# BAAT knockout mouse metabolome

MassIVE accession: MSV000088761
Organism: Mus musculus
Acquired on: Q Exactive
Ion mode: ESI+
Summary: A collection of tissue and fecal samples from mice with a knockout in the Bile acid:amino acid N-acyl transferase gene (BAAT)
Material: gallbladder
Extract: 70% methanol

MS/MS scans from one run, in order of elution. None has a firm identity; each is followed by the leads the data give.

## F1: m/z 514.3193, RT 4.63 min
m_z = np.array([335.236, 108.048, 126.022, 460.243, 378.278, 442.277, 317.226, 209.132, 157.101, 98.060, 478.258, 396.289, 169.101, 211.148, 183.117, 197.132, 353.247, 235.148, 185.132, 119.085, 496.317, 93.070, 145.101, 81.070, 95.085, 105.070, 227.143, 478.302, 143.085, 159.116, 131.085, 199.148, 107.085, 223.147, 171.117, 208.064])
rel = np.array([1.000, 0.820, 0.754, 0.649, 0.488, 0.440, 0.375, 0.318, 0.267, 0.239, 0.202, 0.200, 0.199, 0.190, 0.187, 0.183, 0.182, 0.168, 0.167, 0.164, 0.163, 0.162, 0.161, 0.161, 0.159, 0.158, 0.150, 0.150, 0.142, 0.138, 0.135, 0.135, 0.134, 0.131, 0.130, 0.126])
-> Likely formula C27H47NO6S ([M+H]+, ion C27H48NO6S+). This scan alone may not settle the call.
Candidates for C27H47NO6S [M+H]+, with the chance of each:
10% CC(CCC(=O)NCCS(C)=O)C1CCC2C3C(O)C(O)C4CC(O)CCC4(C)C3CC(O)C12C (in silico)
90% not listed

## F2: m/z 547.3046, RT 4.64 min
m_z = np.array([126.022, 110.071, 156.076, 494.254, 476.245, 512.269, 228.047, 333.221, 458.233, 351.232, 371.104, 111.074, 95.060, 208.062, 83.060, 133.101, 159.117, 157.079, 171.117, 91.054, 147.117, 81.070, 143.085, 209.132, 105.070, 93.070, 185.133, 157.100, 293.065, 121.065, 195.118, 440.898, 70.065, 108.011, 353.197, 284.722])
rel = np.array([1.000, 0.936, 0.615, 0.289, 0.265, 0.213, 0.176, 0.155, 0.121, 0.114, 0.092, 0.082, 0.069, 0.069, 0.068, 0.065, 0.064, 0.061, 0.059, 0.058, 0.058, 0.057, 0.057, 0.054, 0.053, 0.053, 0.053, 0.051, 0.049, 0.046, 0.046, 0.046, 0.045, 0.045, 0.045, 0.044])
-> Likely formula C26H43NO8S ([M+NH4]+, ion C26H47N2O8S+). This scan alone may not settle the call.
Candidates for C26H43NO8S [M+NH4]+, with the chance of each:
14% CC(C=CC(=O)NCCS(=O)(=O)O)C1CCC2C3C(O)C(O)C4CC(O)CCC4(C)C3CC(O)C12C
4% CC(CC(O)C(=O)NCCS(=O)(=O)O)C1CCC2C3C(=O)CC4CC(O)CCC4(C)C3CC(O)C12C (in silico)
82% not listed

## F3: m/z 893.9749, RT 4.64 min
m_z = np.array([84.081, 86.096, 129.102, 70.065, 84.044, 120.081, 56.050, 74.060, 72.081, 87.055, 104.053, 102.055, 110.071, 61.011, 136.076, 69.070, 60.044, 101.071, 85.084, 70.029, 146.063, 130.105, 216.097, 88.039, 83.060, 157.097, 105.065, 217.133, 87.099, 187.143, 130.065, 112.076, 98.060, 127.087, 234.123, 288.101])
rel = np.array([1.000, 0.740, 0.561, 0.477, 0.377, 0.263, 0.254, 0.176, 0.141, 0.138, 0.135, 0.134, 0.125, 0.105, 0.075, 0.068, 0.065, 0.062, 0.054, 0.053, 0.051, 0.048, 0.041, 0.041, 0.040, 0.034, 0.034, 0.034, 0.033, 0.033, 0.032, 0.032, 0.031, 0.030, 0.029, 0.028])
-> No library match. No formula scored well. Fragments with one fitting formula: 129.102 C6H13N2O+, 86.096 C5H12N+, 84.081 C5H10N+. Commonly read as 86.096 (leucine or isoleucine immonium), 84.081 (lysine or pipecolate immonium), though other structures fit.

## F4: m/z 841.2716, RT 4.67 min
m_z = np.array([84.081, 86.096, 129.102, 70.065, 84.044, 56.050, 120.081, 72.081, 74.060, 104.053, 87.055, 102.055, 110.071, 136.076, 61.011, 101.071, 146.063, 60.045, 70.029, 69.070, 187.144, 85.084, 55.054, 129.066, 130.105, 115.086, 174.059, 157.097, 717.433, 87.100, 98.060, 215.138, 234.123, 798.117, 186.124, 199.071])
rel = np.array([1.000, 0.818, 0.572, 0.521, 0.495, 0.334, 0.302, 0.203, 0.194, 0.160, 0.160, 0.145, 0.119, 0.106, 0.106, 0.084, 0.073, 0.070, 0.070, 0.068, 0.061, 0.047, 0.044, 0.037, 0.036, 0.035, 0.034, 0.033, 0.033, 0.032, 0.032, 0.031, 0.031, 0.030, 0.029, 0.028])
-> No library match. No formula scored well. Fragments with one fitting formula: 129.102 C6H13N2O+, 86.096 C5H12N+, 84.081 C5H10N+. Commonly read as 86.096 (leucine or isoleucine immonium), 84.081 (lysine or pipecolate immonium), though other structures fit.

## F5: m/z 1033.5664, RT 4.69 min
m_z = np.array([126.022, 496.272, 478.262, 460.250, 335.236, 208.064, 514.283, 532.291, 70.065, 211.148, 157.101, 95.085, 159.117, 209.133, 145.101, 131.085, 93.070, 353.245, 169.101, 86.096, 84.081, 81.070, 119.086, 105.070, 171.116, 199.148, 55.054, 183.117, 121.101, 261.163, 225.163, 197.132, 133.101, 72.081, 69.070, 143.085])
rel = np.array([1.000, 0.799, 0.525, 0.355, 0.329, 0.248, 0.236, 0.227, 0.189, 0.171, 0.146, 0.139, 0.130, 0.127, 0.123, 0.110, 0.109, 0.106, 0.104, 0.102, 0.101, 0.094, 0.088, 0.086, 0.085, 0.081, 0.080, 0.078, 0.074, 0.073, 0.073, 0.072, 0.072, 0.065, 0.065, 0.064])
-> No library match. No formula scored well. Fragments with one fitting formula: 157.101 C12H13+, 95.085 C7H11+, 70.065 C4H8N+. Commonly read as 70.065 (proline immonium), though other structures fit.

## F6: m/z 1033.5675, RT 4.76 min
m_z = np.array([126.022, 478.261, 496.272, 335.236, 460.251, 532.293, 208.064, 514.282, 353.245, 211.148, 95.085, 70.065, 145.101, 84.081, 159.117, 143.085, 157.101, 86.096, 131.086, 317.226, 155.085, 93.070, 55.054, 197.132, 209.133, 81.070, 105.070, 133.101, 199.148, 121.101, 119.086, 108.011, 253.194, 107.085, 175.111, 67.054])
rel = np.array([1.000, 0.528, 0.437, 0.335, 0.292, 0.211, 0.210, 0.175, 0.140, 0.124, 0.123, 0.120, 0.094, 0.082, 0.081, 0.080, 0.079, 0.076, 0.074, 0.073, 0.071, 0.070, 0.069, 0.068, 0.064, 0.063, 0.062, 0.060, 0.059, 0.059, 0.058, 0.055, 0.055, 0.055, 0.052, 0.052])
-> Best ion formula, uncertain: C50H78N10NaO12+. Another ion of the same compound would help confirm this.

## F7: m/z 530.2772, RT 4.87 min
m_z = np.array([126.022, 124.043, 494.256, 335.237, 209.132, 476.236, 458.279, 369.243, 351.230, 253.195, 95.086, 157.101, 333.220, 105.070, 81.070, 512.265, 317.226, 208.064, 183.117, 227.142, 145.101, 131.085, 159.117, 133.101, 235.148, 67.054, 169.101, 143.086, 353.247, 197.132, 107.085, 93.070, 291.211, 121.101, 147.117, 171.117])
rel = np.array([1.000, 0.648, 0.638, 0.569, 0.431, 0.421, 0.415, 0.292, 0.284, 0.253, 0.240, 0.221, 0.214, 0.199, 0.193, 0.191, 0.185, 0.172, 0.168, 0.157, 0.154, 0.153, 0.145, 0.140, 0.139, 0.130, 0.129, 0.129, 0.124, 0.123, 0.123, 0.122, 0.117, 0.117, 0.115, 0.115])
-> Likely formula C26H43NO8S ([M+H]+, ion C26H44NO8S+).
Candidates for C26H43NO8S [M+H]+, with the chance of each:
10% CC(C=CC(=O)NCCS(=O)(=O)O)C1CCC2C3C(O)C(O)C4CC(O)CCC4(C)C3CC(O)C12C
90% not listed

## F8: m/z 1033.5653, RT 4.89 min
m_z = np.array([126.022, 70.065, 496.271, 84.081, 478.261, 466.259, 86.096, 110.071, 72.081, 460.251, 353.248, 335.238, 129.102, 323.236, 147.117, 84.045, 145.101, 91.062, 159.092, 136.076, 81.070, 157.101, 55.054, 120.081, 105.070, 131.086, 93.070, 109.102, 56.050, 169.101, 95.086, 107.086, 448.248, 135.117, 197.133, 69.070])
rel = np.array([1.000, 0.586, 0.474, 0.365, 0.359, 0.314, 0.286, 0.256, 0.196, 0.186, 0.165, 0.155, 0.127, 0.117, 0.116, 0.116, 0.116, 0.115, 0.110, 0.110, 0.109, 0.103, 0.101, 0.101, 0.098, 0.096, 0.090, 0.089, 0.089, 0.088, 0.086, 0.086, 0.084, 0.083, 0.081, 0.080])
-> Likely formula C25H39N5O6 ([2M+Na]+, ion C50H78N10NaO12+). Another ion of the same compound would help confirm this.

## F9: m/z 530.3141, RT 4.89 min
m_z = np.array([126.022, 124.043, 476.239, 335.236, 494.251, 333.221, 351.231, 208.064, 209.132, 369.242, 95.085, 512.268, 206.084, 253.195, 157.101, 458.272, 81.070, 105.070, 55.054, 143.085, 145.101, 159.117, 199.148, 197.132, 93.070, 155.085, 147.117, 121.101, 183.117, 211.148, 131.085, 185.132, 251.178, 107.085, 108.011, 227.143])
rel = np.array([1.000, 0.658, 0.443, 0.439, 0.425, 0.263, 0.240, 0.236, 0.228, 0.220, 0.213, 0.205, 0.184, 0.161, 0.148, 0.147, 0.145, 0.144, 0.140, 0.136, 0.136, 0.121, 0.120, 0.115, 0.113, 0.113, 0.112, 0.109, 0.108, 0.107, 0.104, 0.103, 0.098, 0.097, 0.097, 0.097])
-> Best ion formula, uncertain: C27H48NO7S+.

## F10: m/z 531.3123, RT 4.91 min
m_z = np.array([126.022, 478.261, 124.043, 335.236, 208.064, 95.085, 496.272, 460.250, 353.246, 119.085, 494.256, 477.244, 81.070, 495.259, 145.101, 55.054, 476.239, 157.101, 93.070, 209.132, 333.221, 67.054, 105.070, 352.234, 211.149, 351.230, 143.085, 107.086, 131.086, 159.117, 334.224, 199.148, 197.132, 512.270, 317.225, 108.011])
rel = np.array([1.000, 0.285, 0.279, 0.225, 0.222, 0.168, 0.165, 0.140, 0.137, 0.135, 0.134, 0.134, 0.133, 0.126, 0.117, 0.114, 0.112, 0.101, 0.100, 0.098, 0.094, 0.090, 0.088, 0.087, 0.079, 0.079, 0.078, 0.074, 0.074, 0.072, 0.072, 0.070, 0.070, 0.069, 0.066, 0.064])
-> Likely formula C26H43NO7S ([M+NH4]+, ion C26H47N2O7S+).

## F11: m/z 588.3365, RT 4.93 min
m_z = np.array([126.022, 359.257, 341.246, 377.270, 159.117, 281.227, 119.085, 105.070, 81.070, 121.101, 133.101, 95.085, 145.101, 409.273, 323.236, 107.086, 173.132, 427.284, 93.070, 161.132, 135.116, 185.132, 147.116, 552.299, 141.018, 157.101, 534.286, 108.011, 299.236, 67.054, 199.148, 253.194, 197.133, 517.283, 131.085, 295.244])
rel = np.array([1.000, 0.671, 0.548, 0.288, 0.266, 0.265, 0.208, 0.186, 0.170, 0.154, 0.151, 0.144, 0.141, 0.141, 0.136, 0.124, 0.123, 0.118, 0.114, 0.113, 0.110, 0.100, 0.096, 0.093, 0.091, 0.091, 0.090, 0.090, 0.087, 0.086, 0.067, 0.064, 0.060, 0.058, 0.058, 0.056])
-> Likely formula C29H46O11 ([M+NH4]+, ion C29H50NO11+).

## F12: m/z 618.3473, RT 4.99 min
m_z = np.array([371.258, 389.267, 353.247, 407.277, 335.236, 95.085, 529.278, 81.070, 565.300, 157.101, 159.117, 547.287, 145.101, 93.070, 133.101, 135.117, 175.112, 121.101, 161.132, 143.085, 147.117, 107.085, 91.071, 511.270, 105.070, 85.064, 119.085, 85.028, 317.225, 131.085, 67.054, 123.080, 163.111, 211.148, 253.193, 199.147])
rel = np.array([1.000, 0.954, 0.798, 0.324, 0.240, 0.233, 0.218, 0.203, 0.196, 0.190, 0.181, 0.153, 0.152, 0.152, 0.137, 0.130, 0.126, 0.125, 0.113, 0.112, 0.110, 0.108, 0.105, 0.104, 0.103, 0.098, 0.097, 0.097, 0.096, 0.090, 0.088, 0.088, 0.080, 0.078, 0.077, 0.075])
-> Likely formula C30H48O12 ([M+NH4]+, ion C30H52NO12+).

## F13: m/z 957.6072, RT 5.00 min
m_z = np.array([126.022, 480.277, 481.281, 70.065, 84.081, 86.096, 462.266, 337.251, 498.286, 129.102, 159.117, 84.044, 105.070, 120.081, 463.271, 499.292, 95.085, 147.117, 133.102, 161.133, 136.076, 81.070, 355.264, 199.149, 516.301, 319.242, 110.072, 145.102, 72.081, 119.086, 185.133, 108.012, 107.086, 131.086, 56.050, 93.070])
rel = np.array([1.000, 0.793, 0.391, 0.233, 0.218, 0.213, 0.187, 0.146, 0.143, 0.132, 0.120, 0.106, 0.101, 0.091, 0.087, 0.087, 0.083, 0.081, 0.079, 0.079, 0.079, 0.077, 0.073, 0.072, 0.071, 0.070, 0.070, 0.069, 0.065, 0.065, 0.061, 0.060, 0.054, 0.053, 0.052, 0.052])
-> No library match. No formula scored well. Fragments with one fitting formula: 86.096 C5H12N+, 84.081 C5H10N+, 70.065 C4H8N+. Commonly read as 86.096 (leucine or isoleucine immonium), 84.081 (lysine or pipecolate immonium), 70.065 (proline immonium), though other structures fit.

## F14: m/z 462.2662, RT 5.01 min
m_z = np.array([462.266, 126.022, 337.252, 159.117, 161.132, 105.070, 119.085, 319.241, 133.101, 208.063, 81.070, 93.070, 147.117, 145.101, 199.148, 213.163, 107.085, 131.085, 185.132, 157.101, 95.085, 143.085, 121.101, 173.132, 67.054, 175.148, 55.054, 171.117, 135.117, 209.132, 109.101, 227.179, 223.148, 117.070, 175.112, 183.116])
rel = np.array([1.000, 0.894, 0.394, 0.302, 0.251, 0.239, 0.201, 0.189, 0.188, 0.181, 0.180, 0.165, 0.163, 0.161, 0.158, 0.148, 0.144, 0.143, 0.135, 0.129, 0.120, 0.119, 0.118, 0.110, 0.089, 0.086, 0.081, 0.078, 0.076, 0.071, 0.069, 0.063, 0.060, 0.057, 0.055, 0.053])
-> Best ion formula, uncertain: C26H40NO4S+. May be an in-source fragment.

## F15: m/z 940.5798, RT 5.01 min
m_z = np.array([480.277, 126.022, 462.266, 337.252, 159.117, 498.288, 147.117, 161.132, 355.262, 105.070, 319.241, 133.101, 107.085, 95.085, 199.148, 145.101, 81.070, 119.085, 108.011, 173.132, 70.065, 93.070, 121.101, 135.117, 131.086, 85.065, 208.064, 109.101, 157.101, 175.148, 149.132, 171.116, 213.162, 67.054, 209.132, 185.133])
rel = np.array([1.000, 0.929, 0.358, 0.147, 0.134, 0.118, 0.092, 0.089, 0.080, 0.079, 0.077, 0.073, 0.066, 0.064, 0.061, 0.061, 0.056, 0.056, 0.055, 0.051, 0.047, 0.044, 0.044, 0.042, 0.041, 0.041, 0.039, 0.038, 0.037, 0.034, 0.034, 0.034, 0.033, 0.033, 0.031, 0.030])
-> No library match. No formula scored well. Fragments with one fitting formula: 161.132 C12H17+, 159.117 C12H15+, 147.117 C11H15+.

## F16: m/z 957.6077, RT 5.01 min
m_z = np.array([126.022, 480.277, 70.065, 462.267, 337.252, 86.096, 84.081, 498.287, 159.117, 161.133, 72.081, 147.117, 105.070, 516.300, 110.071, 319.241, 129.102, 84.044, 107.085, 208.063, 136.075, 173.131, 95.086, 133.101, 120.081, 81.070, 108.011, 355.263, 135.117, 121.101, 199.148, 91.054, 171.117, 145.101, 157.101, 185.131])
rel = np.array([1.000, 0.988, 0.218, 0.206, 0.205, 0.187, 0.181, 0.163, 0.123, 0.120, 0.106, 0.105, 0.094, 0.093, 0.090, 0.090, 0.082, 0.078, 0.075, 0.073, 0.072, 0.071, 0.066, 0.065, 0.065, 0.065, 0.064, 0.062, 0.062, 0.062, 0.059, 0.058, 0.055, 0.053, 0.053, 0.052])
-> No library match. No formula scored well. Fragments with one fitting formula: 86.096 C5H12N+, 84.081 C5H10N+, 70.065 C4H8N+. Commonly read as 86.096 (leucine or isoleucine immonium), 84.081 (lysine or pipecolate immonium), 70.065 (proline immonium), though other structures fit.
